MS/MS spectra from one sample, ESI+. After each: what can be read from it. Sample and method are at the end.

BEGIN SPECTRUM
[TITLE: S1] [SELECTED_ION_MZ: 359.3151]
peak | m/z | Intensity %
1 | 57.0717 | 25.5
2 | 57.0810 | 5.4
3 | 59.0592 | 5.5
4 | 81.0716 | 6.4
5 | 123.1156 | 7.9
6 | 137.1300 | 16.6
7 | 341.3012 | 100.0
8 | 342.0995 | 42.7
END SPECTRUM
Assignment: Best ion formula, uncertain: C21H43O4+. A better scan would help confirm this. It comes off at 214 s.

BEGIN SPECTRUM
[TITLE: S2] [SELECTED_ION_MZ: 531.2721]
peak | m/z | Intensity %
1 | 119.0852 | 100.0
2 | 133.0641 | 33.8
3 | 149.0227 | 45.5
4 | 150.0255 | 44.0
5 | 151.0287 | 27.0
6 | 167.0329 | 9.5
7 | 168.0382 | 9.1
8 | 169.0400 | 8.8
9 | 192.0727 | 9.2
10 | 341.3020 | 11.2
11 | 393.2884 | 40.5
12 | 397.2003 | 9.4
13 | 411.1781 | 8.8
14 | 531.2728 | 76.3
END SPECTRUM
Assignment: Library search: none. Candidate ion formulas, none certain: C25H43N2O8S+ (score 0.10, explains 94%). By mass alone: 119.0852 C9H11+. It comes off at 215 s.

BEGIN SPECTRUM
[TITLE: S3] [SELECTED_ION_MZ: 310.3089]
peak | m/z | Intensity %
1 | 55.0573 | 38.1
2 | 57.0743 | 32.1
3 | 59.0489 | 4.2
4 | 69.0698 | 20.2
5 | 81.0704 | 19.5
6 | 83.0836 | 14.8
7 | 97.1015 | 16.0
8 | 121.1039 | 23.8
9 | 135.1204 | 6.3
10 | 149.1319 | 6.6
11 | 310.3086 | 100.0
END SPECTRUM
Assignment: The ion is C20H40NO+. It comes off at 216 s.

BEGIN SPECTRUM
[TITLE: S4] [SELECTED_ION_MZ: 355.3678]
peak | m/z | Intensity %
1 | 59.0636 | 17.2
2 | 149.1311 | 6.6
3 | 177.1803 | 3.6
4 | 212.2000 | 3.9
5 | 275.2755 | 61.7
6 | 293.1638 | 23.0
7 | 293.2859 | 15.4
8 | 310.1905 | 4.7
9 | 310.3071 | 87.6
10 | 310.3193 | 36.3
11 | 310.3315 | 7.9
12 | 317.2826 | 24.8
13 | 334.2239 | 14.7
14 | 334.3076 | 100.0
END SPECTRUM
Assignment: Likely formula C22H46N2O ([M+H]+, ion C22H47N2O+). Some main peaks are unassigned, so the spectrum may be mixed. It comes off at 217 s.

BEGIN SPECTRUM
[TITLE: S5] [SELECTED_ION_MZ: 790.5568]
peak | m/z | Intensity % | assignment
1 | 177.0900 | 3.8 | C11H13O2+
2 | 184.0724 | 27.1 | C5H15NO4P+
3 | 310.3074 | 0.6 | 
4 | 381.2970 | 14.6 | C23H41O4+
5 | 383.3304 | 4.5 | C27H43O+
6 | 449.3355 | 4.2 | C24H50O5P+
7 | 503.2851 | 0.6 | 
8 | 690.4677 | 0.6 | 
9 | 702.5098 | 17.2 | 
10 | 772.5428 | 19.1 | C42H79NO9P+ (loss of H2O)
11 | 790.5566 | 100.0 | precursor
END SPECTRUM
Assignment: Best ion formula, uncertain: C42H81NO10P+. Class: Glycerophospholipids. A better scan would help confirm this. Confidence 0.87. It comes off at 218 s.

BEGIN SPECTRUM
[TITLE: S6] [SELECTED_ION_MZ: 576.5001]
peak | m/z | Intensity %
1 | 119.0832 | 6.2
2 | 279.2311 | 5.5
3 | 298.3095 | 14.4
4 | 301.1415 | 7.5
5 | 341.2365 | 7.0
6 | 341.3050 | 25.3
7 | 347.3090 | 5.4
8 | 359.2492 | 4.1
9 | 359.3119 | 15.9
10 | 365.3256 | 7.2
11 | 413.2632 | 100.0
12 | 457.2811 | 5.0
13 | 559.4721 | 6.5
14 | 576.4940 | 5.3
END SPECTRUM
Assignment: The ion is C36H66NO4+. A better scan would help confirm this. Some main peaks are unassigned, so the spectrum may be mixed. It comes off at 225 s.

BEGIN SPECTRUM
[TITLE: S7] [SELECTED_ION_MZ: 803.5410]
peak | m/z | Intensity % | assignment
1 | 149.0228 | 6.4 | C8H5O3+
2 | 184.0724 | 5.5 | 
3 | 279.1594 | 2.7 | 
4 | 298.3099 | 2.5 | 
5 | 301.1382 | 2.3 | 
6 | 341.3053 | 4.9 | C21H41O3+
7 | 359.3151 | 2.9 | 
8 | 391.2827 | 26.7 | 
9 | 413.2650 | 100.0 | 
10 | 559.4695 | 3.3 | 
11 | 771.5732 | 3.6 | 
12 | 780.5488 | 15.1 | C48H76O8+•
13 | 798.5690 | 7.9 | 
14 | 803.5426 | 17.2 | precursor
END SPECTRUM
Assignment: Best ion formula, uncertain: C48H76NaO8+. Class: Benzene and substituted derivatives. Confidence 0.87. It comes off at 226 s.

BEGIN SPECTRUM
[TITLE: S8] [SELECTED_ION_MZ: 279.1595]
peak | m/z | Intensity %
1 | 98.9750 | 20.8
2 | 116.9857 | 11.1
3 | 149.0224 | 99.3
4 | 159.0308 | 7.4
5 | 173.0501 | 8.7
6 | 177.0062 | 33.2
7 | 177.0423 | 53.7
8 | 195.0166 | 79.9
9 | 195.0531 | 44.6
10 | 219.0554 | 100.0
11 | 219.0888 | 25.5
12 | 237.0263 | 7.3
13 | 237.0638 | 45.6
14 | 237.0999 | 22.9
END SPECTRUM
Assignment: The ion is C16H23O4+. Some main peaks are unassigned, so the spectrum may be mixed. It comes off at 228 s.

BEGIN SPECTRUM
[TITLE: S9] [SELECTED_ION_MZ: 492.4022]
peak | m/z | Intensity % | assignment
1 | 102.1283 | 60.5 | 
2 | 251.0498 | 5.3 | 
3 | 307.1093 | 4.1 | 
4 | 341.0914 | 3.9 | 
5 | 363.1768 | 13.9 | 
6 | 365.3242 | 5.2 | 
7 | 383.3308 | 11.2 | C27H43O+
8 | 401.3416 | 100.0 | C27H45O2+ (loss of C3H9NO2)
9 | 419.2314 | 7.9 | 
10 | 429.2386 | 54.3 | 
11 | 429.3224 | 4.8 | 
12 | 429.3760 | 5.3 | 
13 | 475.2957 | 15.9 | 
14 | 492.4001 | 30.6 | precursor
END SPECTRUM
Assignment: Best ion formula, uncertain: C30H54NO4+. Confidence 0.59. It comes off at 231 s.

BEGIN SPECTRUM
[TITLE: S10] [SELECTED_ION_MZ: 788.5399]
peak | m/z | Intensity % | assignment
1 | 149.0229 | 2.2 | C8H5O3+
2 | 150.0260 | 2.2 | 
3 | 151.0271 | 1.3 | 
4 | 184.0731 | 19.1 | C5H15NO4P+
5 | 281.1648 | 0.6 | 
6 | 310.3100 | 12.9 | C20H40NO+
7 | 393.2934 | 2.5 | 
8 | 770.5131 | 0.5 | 
9 | 770.5350 | 0.7 | 
10 | 788.5422 | 100.0 | precursor
END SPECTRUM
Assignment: The ion is C42H79NO10P+. Class: Glycerophospholipids. A better scan would help confirm this. Confidence 0.92. It comes off at 233 s.

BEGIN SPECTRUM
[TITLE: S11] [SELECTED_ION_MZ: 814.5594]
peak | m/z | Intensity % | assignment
1 | 184.0727 | 21.1 | C5H15NO4P+
2 | 310.3102 | 2.5 | 
3 | 778.5344 | 9.2 | C44H77NO8P+ (loss of 2 H2O)
4 | 788.5421 | 100.0 | C42H79NO10P+ (loss of C2H2)
5 | 796.5453 | 19.7 | C44H79NO9P+ (loss of H2O)
6 | 814.5556 | 41.2 | precursor
END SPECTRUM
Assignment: Probably PC 36:4;O2, C44H80NO10P, as [M+H]+. Confidence 0.71. It comes off at 233 s.

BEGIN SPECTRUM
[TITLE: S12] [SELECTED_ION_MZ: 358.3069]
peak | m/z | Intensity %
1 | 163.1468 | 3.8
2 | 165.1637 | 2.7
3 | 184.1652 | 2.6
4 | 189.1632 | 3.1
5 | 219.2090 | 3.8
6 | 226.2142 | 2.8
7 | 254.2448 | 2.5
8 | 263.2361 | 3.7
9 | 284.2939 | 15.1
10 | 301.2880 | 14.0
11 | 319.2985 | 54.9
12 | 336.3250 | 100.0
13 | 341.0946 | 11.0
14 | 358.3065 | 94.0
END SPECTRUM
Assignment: The ion is C22H41NNaO+. Another ion of the same compound would help confirm this. It comes off at 235 s.

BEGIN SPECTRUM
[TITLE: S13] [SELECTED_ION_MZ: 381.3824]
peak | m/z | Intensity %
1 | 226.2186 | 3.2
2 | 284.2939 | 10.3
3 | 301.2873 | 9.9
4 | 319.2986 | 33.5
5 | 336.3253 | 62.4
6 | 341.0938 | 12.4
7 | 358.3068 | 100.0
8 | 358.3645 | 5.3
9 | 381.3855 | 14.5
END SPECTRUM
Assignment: The ion is C24H49N2O+. A better scan would help confirm this. It comes off at 235 s.

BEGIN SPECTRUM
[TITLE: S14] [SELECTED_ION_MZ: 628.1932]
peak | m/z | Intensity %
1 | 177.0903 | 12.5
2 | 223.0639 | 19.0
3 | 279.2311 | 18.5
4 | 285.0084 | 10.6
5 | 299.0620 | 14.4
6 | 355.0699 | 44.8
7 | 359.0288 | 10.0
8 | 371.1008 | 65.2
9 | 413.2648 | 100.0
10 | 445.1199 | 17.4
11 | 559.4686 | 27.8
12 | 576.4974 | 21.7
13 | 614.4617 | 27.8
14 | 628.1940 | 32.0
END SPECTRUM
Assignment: Reads as siloxane background ion. A better scan would help confirm this. Confidence 0.93. It comes off at 238 s.

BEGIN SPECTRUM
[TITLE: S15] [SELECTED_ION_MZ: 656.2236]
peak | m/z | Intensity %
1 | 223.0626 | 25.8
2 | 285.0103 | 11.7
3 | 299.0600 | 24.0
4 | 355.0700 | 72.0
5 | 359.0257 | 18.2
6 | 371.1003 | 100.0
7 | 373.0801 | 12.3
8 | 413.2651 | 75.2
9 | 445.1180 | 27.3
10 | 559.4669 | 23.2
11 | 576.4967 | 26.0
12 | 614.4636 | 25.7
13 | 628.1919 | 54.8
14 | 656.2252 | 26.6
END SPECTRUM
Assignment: Reads as siloxane background ion. Confidence 0.95. It comes off at 238 s.

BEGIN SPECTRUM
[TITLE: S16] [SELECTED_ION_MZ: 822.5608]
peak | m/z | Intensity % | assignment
1 | 184.0724 | 28.1 | C5H15NO4P+
2 | 413.2639 | 72.2 | C19H42O7P+
3 | 803.5404 | 32.6 | C46H78NO8P+•
4 | 804.5478 | 89.7 | C46H79NO8P+ (loss of H2O)
5 | 822.5596 | 100.0 | precursor
END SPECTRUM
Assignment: Probably PC 38:6;O, C46H80NO9P, as [M+H]+. A better scan would help confirm this. Confidence 0.80. It comes off at 241 s.

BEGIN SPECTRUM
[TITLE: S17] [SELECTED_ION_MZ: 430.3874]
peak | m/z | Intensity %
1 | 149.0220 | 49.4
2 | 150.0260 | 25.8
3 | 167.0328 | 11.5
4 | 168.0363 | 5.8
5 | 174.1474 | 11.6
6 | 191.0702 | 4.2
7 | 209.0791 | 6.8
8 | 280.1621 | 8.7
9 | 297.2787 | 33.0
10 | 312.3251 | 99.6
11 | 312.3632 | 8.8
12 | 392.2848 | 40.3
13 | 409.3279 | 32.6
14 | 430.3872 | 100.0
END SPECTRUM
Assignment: Likely formula C25H51NO4 ([M+H]+, ion C25H52NO4+). It comes off at 243 s.

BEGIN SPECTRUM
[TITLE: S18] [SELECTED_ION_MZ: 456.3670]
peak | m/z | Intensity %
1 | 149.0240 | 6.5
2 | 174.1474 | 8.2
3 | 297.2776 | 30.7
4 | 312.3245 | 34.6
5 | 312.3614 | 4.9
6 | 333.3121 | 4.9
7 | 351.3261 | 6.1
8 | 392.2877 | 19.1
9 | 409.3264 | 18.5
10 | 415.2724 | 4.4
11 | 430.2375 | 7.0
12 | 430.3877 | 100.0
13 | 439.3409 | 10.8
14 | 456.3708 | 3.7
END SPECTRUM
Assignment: Best ion formula, uncertain: C26H50NO5+. A better scan would help confirm this. Some main peaks are unassigned, so the spectrum may be mixed. It comes off at 243 s.

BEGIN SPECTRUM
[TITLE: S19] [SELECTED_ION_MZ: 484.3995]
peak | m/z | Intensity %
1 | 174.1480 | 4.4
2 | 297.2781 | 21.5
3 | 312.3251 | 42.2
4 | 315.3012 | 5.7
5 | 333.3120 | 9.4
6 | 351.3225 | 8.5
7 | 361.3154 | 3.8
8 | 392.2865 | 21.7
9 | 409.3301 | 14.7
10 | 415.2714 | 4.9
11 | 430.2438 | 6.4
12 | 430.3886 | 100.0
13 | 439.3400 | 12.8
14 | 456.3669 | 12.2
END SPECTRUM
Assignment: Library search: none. Candidate ion formulas, none certain: C28H54NO5+ (score 0.77, explains 74%). Assuming C28H54NO5+: fragments: 456.3669 C26H50NO5+, 439.3400 C26H47O5+, 430.3886 C25H52NO4+, 409.3301 C25H45O4+, 351.3225 C23H43O2+, 333.3120 C23H41O+, 312.3251 C20H42NO+, 297.2781 C19H37O2+, 174.1480 C9H20NO2+. Precursor loses C2H4 to 456.3669, C2H7N to 439.3400. It comes off at 243 s.

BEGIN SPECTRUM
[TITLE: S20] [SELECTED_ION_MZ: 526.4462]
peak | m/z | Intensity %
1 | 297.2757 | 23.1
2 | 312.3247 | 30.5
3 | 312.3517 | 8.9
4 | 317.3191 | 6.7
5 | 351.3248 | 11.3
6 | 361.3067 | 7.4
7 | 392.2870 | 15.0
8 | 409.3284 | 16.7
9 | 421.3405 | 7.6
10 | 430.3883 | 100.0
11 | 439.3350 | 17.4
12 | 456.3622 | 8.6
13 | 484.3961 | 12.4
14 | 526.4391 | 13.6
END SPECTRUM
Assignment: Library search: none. Candidate ion formulas, none certain: C31H60NO5+ (score 0.55, explains 49%). Assuming C31H60NO5+: fragment formulas: 484.3961 C28H54NO5+, 430.3883 C25H52NO4+, 409.3284 C25H45O4+, 351.3248 C23H43O2+, 317.3191 C23H41+, 312.3247 C20H42NO+. It comes off at 244 s.

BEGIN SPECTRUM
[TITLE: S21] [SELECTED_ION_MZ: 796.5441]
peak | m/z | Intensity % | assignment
1 | 184.0726 | 17.1 | C5H15NO4P+
2 | 613.4778 | 5.3 | 
3 | 737.4700 | 8.4 | C41H70O9P+ (loss of C3H9N)
4 | 778.5356 | 62.6 | C44H77NO8P+ (loss of H2O)
5 | 796.5452 | 100.0 | precursor
END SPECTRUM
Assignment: Best ion formula, uncertain: C44H79NO9P+. Confidence 0.58. It comes off at 250 s.

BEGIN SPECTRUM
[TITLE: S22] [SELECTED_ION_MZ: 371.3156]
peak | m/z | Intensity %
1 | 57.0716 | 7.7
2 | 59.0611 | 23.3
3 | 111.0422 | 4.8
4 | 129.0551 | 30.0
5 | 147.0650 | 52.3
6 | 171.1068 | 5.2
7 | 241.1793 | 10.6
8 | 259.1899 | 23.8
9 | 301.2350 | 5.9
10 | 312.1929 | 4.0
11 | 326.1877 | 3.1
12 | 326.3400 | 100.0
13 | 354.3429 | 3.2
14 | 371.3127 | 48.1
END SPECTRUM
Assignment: The ion is C22H43O4+. A better scan would help confirm this. It comes off at 254 s.

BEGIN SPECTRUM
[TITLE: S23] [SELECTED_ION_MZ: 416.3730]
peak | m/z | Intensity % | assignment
1 | 147.0672 | 13.8 | 
2 | 184.0727 | 9.4 | 
3 | 259.1887 | 26.3 | C14H27O4+
4 | 301.2336 | 14.0 | 
5 | 326.3397 | 100.0 | C21H44NO+ (loss of C3H6O3)
6 | 336.2912 | 10.6 | C21H38NO2+ (loss of C3H12O2)
7 | 371.1931 | 8.9 | 
8 | 371.2318 | 8.5 | 
9 | 371.2639 | 10.0 | 
10 | 371.3150 | 73.7 | C22H43O4+ (loss of C2H7N)
11 | 371.3924 | 8.9 | 
12 | 399.2449 | 17.7 | 
13 | 399.3270 | 30.0 | 
14 | 416.3715 | 80.0 | precursor
END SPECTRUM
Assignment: Best ion formula, uncertain: C24H50NO4+. A better scan would help confirm this. Confidence 0.75. It comes off at 255 s.

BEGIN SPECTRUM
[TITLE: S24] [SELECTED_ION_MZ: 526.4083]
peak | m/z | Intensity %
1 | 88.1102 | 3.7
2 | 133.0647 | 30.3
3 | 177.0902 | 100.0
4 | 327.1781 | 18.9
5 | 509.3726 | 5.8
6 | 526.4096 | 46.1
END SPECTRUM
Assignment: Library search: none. Candidate ion formulas, none certain: C30H56NO6+ (score 0.54, explains 92%). Assuming C30H56NO6+: fragment formulas: 327.1781 C17H27O6+, 177.0902 C11H13O2+, 133.0647 C9H9O+. It comes off at 256 s.

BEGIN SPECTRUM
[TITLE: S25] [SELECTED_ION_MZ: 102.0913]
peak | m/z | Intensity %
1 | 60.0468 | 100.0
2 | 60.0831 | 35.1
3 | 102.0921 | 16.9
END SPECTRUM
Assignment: Best ion formula, uncertain: C5H12NO+. Some main peaks are unassigned, so the spectrum may be mixed. It comes off at 269 s.

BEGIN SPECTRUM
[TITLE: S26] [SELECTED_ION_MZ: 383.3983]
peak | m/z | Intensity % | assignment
1 | 296.3024 | 3.3 | 
2 | 303.3042 | 9.3 | 
3 | 312.3244 | 4.9 | C20H42NO+ (loss of C4H9N)
4 | 321.3130 | 17.4 | 
5 | 324.3259 | 2.8 | 
6 | 327.0773 | 4.0 | 
7 | 338.3399 | 100.0 | C22H44NO+ (loss of C2H7N)
8 | 344.3499 | 35.7 | 
9 | 383.3966 | 14.5 | precursor
END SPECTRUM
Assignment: Best ion formula, uncertain: C24H51N2O+. Confidence 0.83. It comes off at 270 s.

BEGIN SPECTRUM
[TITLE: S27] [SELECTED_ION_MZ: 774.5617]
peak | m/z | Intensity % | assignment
1 | 184.0728 | 21.8 | C5H15NO4P+
2 | 338.3413 | 5.4 | C22H44NO+
3 | 360.3235 | 19.3 | C24H42NO+
4 | 675.6730 | 3.9 | 
5 | 756.5502 | 100.0 | C42H79NO8P+ (loss of H2O)
6 | 774.5615 | 60.5 | precursor
END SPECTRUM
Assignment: Tentatively the lipid PC 34:2;O (C42H80NO9P, [M+H]+). A better scan would help confirm this. Confidence 0.70. It comes off at 270 s.

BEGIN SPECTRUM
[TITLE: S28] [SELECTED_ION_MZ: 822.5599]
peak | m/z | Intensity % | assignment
1 | 184.0728 | 33.8 | C5H15NO4P+
2 | 756.5509 | 12.3 | C42H79NO8P+ (loss of C4H2O)
3 | 774.5595 | 5.2 | 
4 | 782.5635 | 23.5 | 
5 | 800.5757 | 13.0 | 
6 | 804.5508 | 95.8 | C46H79NO8P+ (loss of H2O)
7 | 818.5868 | 43.4 | 
8 | 822.5615 | 100.0 | precursor
END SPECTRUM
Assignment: Probably PC 38:6;O, C46H80NO9P, as [M+H]+. Confidence 0.77. It comes off at 271 s.

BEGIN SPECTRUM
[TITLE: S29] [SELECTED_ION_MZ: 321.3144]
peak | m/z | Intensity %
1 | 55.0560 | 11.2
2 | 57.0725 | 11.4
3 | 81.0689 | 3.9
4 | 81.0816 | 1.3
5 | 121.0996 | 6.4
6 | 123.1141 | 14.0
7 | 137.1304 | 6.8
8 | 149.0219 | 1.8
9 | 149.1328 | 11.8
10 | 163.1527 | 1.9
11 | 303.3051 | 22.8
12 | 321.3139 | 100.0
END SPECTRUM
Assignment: Tentatively the lipid FOH 22:3 (C22H40O, [M+H]+). It comes off at 272 s.

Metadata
Sample origin: Homo sapiens
Run details: material: plasma
Data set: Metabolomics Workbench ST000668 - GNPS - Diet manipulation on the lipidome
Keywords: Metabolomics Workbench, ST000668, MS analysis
